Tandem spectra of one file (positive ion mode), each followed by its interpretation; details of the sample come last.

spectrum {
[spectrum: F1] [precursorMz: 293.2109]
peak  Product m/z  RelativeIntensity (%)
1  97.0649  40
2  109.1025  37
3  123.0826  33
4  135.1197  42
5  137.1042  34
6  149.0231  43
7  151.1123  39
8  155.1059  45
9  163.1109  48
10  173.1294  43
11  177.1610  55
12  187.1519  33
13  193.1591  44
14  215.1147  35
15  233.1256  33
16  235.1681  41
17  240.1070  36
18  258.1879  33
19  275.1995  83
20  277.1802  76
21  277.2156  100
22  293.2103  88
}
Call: Tentative composition C18H29O3+. tR 315 s.

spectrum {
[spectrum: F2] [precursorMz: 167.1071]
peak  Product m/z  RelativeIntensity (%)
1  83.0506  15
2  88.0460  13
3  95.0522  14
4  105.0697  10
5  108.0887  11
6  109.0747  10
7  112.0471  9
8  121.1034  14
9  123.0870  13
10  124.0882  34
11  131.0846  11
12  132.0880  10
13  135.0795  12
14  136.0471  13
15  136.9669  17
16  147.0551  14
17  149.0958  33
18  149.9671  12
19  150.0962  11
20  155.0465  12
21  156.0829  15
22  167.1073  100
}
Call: C10H15O2+; most likely C10H14O2 as [M+H]+. No structure assigned. tR 315 s.

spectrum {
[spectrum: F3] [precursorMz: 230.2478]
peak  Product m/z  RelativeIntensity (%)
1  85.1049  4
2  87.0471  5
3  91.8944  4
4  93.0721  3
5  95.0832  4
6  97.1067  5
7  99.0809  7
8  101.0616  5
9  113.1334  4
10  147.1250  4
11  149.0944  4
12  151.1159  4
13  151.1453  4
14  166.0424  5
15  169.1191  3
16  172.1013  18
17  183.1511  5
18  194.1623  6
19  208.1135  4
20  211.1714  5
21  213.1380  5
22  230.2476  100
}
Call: Tentative composition C14H32NO+. tR 316 s.

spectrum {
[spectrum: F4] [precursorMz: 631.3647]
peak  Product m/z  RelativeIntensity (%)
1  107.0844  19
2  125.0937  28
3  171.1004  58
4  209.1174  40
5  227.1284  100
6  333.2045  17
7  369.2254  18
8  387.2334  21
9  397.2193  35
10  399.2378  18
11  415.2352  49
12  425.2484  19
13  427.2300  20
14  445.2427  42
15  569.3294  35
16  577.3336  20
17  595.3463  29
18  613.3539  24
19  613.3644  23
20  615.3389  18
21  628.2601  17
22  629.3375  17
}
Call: Neutral losses: H2O to 613.3539, 3 H2O to 577.3336. Ranked ion formulas (unconfirmed): C30H56NaO12+, score 0.26. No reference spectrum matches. tR 318 s.

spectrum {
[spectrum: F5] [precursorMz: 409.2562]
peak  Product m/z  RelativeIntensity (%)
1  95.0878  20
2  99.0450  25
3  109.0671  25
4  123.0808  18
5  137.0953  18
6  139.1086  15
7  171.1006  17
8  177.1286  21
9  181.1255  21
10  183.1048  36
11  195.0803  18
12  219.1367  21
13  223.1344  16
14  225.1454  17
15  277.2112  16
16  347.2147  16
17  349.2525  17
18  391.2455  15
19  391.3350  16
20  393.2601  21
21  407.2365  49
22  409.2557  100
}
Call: Neutral losses: H2O to 391.2455. Low-mass fragments fit 123.0808 C8H11O+, 99.0450 C5H7O2+. Formula: undetermined. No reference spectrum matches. tR 318 s.

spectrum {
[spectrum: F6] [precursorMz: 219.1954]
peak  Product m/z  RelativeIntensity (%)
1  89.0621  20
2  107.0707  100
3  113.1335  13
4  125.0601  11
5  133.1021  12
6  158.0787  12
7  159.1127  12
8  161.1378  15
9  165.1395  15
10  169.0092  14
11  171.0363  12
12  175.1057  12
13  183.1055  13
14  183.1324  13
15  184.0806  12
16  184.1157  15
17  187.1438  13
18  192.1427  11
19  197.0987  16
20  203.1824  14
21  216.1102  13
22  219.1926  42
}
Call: Tentative composition C12H27O3+. Some main peaks are unassigned, so the spectrum may be mixed. tR 320 s.

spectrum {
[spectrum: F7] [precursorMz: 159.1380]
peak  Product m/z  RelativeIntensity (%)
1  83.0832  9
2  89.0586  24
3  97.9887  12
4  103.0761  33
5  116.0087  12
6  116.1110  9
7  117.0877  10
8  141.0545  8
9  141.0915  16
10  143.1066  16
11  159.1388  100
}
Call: C9H19O2+; most likely C9H18O2 as [M+H]+. No structure assigned. tR 322 s.

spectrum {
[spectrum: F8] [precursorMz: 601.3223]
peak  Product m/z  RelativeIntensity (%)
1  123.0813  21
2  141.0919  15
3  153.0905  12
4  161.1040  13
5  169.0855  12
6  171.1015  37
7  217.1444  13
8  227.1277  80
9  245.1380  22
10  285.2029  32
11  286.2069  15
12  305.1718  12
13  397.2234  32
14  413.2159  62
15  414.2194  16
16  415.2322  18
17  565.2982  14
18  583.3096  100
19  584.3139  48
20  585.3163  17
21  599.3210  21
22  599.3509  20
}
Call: Neutral losses: H2O to 583.3096, 2 H2O to 565.2982. Low-mass fragments fit 141.0919 C8H13O2+, 123.0813 C8H11O+. Formula: undetermined. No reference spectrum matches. tR 323 s.

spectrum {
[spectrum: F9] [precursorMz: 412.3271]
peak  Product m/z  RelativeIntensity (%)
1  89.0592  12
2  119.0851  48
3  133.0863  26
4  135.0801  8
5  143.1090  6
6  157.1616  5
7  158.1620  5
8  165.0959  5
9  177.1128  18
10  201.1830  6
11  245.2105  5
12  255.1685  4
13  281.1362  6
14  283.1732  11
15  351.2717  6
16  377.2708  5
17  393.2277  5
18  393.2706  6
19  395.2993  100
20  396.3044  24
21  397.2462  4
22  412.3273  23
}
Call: Neutral losses: NH3 to 395.2993. Low-mass fragments fit 133.0863 C6H13O3+, 119.0851 C9H11+, 89.0592 C4H9O2+. Commonly read as 133.0863 (polyethylene glycol unit), though other structures fit. Formula: undetermined. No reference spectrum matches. tR 331 s.

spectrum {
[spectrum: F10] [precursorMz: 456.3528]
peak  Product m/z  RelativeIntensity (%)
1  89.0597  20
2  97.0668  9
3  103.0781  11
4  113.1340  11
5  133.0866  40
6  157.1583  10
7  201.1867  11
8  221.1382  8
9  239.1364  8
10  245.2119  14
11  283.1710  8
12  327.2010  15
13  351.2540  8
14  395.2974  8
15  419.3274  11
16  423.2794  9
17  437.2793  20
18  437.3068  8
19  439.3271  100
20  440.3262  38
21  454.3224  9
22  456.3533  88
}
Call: Tentative composition C22H50NO8+. Another ion of the same compound would help confirm this. tR 332 s.
Annotated peaks: 89.0597 C4H9O2+; 133.0866 C6H13O3+; 157.1583 C10H21O+; 221.1382 C10H21O5+; 245.2119 C14H29O3+; 327.2010 C14H31O8+; 439.3271 C22H47O8+; 456.3533 precursor

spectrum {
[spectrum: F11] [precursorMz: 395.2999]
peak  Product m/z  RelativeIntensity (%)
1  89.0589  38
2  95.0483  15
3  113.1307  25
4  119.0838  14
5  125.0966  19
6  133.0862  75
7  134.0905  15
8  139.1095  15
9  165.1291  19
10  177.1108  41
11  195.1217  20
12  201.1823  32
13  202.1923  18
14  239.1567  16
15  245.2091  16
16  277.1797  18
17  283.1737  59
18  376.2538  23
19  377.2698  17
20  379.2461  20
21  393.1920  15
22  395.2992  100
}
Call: Tentative composition C20H43O7+. This scan alone may not settle the call. Some main peaks are unassigned, so the spectrum may be mixed. tR 332 s.

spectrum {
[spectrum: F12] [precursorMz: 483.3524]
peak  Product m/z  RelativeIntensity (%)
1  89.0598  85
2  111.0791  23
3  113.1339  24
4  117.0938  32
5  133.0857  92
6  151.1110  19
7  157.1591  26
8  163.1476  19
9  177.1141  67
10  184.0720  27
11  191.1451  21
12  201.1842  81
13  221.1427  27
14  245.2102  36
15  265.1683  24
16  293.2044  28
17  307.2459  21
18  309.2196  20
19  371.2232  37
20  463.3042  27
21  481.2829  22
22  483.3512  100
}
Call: C24H51O9+; most likely C24H50O9 as [M+H]+. No structure assigned. tR 333 s.

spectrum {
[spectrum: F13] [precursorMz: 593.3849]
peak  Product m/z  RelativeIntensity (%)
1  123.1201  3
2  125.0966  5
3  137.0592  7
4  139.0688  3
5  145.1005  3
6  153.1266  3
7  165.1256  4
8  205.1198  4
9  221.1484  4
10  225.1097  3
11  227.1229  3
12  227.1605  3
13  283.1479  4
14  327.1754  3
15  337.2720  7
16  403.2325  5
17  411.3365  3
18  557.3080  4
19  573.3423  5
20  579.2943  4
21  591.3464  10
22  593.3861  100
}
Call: Low-mass fragments fit 145.1005 C11H13+, 125.0966 C8H13O+. Formula: undetermined. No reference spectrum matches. tR 335 s.

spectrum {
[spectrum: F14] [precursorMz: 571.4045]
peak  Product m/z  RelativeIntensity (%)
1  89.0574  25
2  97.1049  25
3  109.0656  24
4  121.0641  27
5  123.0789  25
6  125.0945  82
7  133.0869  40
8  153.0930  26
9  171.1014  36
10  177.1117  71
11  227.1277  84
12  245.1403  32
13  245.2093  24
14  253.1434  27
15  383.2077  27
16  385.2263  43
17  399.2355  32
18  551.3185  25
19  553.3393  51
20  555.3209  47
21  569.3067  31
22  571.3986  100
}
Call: Low-mass fragments fit 133.0869 C6H13O3+, 109.0656 C7H9O+. Commonly read as 133.0869 (polyethylene glycol unit), though other structures fit. Formula: undetermined. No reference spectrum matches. tR 335 s.

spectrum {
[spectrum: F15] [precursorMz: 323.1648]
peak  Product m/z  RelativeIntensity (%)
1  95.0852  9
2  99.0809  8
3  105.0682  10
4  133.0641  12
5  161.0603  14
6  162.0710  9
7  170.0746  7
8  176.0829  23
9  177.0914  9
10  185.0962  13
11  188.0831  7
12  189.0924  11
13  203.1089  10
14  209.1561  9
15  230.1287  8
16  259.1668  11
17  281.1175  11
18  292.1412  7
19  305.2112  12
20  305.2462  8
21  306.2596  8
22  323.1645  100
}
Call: Tentative composition C21H23O3+. tR 336 s.

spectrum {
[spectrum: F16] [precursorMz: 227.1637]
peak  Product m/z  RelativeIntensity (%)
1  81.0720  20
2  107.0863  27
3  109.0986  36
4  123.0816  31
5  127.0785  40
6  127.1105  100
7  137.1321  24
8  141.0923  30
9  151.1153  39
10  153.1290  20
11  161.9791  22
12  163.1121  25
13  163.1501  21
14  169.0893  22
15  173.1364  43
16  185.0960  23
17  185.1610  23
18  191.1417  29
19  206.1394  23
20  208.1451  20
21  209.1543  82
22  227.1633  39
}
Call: Ion formula C13H23O3+; adduct and structure open. This scan alone may not settle the call. Some main peaks are unassigned, so the spectrum may be mixed. tR 336 s.

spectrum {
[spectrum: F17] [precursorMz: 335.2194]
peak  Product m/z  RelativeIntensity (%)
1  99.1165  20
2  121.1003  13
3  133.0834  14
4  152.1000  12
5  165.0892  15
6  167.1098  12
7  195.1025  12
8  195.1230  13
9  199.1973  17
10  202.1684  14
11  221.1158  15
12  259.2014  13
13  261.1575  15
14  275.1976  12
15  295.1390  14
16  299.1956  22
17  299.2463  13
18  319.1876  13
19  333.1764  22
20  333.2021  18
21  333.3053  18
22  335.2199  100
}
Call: Tentative composition C18H32NaO4+. This scan alone may not settle the call. tR 336 s.

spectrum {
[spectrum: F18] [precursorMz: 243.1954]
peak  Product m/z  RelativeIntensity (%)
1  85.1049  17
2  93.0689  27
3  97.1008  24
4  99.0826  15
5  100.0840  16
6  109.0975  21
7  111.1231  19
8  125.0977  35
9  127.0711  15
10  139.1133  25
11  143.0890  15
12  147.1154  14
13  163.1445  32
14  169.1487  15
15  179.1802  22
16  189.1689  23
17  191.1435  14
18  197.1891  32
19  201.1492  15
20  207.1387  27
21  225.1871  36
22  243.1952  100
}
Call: Ion formula C14H27O3+; adduct and structure open. Some main peaks are unassigned, so the spectrum may be mixed. tR 337 s.

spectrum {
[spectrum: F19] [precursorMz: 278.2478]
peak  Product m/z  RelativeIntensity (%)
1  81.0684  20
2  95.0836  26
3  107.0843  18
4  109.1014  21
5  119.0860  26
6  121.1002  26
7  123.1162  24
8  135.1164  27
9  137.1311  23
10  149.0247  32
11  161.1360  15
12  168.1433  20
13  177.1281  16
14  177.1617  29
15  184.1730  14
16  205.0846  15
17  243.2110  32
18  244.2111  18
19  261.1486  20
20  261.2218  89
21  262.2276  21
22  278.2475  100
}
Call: Ion formula C18H32NO+; adduct and structure open. tR 340 s.

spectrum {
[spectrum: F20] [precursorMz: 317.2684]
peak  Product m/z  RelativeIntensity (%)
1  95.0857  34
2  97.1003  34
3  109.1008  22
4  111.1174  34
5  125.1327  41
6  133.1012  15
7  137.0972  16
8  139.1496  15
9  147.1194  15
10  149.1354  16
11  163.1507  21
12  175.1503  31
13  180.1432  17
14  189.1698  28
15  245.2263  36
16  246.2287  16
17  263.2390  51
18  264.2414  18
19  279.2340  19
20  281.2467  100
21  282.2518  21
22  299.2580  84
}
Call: Ion formula C18H37O4+; adduct and structure open. tR 347 s.

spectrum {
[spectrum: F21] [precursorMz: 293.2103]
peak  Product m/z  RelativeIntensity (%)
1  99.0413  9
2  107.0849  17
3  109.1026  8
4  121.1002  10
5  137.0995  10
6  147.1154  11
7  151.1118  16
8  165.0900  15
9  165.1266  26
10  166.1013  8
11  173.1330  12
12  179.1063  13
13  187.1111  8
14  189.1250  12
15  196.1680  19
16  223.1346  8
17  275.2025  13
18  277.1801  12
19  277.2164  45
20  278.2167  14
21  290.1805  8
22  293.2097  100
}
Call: Ion formula C18H29O3+; adduct and structure open. This scan alone may not settle the call. tR 347 s.

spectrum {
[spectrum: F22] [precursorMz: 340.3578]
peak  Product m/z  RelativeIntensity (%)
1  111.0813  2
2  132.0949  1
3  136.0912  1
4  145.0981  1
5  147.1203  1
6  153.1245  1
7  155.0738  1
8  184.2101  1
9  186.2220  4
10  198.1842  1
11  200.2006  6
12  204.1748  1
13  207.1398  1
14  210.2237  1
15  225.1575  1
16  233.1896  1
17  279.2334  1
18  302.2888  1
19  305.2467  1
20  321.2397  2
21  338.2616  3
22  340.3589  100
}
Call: Tentative composition C22H46NO+. tR 353 s.

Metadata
Listed for the study as a whole: Homo sapiens, environmental samples
Instrument: maXis
Preparation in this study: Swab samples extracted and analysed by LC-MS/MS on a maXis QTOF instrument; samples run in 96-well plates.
Sample: material: house wall surface
Project: Amazon skin and environmental samples
